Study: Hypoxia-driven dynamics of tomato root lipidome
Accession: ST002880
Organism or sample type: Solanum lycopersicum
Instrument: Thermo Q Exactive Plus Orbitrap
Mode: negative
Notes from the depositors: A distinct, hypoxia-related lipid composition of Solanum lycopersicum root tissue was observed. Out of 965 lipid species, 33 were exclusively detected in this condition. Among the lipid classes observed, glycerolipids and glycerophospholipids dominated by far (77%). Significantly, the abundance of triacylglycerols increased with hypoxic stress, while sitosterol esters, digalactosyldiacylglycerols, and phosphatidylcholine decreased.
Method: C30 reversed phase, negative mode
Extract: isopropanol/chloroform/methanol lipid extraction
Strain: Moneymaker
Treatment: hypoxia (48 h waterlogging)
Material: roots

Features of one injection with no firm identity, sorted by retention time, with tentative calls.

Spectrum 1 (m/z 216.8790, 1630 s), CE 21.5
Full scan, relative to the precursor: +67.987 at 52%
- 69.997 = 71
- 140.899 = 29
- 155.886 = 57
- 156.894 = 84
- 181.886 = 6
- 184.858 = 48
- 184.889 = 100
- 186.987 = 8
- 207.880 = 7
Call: Likely inorganic or metal-containing ion.

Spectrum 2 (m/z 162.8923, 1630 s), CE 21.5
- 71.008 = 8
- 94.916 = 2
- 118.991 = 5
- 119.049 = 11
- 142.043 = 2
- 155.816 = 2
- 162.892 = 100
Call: Likely inorganic or metal-containing ion. A better scan would help confirm this. The spectrum may be mixed.

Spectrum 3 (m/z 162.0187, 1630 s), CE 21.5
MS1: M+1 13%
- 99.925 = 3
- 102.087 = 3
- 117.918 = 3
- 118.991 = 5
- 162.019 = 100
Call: Likely inorganic or metal-containing ion. A better scan would help confirm this.

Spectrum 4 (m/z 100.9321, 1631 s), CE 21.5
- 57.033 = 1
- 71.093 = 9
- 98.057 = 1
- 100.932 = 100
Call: Likely inorganic or metal-containing ion. A better scan would help confirm this.

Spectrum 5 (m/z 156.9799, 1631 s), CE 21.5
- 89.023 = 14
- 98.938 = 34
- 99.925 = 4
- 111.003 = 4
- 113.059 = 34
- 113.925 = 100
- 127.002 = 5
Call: Likely inorganic or metal-containing ion. The spectrum may be mixed.

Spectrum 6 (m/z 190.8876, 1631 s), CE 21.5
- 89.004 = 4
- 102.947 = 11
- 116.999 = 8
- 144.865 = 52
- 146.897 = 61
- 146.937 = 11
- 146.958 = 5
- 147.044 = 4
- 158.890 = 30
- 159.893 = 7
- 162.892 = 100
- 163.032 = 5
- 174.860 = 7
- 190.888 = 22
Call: Likely inorganic or metal-containing ion. The spectrum may be mixed.

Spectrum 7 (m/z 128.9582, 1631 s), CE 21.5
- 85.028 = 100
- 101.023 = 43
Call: Likely inorganic or metal-containing ion. A better scan would help confirm this. The spectrum may be mixed.

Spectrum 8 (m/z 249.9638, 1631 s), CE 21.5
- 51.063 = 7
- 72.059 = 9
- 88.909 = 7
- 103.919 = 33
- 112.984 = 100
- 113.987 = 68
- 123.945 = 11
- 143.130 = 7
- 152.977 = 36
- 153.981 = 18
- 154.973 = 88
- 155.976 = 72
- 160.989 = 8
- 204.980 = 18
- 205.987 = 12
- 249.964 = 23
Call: Likely inorganic or metal-containing ion. The spectrum may be mixed.

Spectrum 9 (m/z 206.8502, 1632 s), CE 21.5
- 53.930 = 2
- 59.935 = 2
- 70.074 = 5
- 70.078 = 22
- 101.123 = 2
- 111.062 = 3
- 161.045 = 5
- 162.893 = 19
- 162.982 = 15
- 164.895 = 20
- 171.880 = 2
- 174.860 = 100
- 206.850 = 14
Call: Likely inorganic or metal-containing ion. The spectrum may be mixed.

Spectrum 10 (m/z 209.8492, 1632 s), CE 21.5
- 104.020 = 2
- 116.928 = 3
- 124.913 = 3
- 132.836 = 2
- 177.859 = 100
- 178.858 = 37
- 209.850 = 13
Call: Likely inorganic or metal-containing ion.

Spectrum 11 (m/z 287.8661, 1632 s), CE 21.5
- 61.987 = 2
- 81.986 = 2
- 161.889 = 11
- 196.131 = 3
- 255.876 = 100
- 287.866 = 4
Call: Likely inorganic or metal-containing ion.

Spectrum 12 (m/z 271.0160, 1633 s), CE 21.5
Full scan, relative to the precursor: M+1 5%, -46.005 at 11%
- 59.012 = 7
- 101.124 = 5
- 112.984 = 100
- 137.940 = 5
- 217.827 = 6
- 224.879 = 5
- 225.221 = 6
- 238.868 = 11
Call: Likely inorganic or metal-containing ion.

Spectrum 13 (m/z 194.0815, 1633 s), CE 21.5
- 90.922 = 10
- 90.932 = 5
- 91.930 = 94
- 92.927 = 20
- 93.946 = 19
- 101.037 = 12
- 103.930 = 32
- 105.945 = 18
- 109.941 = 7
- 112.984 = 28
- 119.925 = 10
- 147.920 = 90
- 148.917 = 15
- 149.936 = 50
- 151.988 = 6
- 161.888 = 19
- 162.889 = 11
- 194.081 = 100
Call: Likely inorganic or metal-containing ion. The spectrum may be mixed.

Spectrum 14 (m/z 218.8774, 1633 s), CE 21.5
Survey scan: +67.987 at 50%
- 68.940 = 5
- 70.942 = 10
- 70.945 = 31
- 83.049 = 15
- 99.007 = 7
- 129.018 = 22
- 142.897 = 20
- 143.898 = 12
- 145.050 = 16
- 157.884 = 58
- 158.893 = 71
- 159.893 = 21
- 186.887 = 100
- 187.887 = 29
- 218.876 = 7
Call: Likely inorganic or metal-containing ion.

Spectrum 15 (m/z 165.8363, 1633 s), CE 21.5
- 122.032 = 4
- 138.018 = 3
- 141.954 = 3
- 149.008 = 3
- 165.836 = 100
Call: Likely inorganic or metal-containing ion. A better scan would help confirm this. The spectrum may be mixed.

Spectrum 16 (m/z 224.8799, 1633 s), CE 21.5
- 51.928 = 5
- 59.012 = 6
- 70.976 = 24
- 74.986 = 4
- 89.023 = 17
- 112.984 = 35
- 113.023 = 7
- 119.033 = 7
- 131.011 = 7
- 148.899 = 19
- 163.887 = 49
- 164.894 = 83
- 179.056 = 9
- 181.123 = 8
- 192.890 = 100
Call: Likely inorganic or metal-containing ion. The spectrum may be mixed.

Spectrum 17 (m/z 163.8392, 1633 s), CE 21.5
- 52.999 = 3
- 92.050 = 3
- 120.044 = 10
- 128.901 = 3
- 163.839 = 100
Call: Likely inorganic or metal-containing ion. A better scan would help confirm this.

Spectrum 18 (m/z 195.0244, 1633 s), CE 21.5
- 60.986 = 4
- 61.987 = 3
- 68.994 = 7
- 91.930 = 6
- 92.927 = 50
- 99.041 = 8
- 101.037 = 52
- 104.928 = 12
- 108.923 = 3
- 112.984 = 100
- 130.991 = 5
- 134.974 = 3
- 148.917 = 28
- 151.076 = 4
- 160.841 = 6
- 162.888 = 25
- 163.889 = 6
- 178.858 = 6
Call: Likely inorganic or metal-containing ion. The spectrum may be mixed.

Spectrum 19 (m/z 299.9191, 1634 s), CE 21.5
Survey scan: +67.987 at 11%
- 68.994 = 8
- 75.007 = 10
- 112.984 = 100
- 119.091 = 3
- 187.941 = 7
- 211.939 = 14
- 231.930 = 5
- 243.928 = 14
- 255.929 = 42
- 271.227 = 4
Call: Likely inorganic or metal-containing ion.

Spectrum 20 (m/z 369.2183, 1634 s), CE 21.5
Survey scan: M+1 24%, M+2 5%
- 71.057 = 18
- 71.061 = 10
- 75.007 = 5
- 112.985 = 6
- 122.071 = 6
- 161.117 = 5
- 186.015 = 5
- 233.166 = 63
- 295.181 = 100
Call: Tentative composition C22H29N2O3-. A better scan would help confirm this.
Peaks:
71.061 C3H7N2-
233.166 C14H21N2O-
295.181 C19H23N2O- (loss of C3H6O2)

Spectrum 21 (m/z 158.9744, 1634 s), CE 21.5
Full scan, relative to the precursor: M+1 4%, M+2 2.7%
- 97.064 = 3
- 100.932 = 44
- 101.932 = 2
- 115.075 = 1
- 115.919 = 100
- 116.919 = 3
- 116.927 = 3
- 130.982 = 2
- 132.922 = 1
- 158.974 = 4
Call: Likely inorganic or metal-containing ion.

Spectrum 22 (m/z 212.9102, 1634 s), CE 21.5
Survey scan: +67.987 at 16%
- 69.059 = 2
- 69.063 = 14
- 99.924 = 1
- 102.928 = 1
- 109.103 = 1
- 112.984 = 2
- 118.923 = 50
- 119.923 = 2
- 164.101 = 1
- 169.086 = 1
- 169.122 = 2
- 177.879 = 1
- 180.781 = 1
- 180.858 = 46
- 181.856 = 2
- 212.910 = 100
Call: Likely inorganic or metal-containing ion.

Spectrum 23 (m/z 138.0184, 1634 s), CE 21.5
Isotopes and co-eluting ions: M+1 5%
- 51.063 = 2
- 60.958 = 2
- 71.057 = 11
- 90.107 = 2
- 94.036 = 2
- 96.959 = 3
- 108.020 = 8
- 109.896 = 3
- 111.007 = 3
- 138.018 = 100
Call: Likely inorganic or metal-containing ion. A better scan would help confirm this.

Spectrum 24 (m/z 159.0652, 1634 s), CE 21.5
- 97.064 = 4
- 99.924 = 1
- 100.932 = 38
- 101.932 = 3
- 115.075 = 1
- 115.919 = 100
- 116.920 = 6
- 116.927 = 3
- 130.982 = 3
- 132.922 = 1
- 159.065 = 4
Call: Likely inorganic or metal-containing ion. The spectrum may be mixed.

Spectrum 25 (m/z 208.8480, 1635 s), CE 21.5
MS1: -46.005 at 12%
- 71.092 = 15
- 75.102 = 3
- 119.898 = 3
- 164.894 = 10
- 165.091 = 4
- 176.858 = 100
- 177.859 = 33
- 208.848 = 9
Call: Likely inorganic or metal-containing ion.
